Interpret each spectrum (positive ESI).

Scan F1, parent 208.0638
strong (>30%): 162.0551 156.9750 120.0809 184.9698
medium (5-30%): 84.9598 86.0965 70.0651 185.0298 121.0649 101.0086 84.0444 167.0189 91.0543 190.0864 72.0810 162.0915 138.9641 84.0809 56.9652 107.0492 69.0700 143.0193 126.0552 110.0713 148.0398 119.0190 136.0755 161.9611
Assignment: Low-mass fragments fit 120.0809 C8H10N+, 91.0543 C7H7+, 86.0965 C5H12N+, 84.0809 C5H10N+, 84.0444 C4H6NO+, 72.0810 C4H10N+, 70.0651 C4H8N+, 69.0700 C5H9+. Formula: undetermined. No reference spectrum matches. Retention 1.7 min.

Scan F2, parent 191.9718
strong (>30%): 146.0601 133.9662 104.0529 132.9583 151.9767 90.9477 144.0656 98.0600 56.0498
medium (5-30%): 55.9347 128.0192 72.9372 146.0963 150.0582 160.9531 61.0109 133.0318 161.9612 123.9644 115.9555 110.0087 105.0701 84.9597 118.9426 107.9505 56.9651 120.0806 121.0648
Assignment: Likely iron adduct ion: FeC4H8O5+. Confidence 0.91. Retention 1.7 min.

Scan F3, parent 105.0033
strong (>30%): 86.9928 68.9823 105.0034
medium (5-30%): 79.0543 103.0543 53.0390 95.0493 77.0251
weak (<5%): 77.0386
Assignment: Precursor loses H2O to 86.9928, 2 H2O to 68.9823. Formula: undetermined. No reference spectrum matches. Retention 1.7 min.

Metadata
Species: Mus musculus
Acquired on: Q Exactive
This injection: method: C8 reverse phase, positive mode, Q Exactive ddMS2; time: 89 days post infection; material: small intestine contents; treatment: Trypanosoma cruzi infection
Dataset: Mice GIMap Small-Intestine Positive
MassIVE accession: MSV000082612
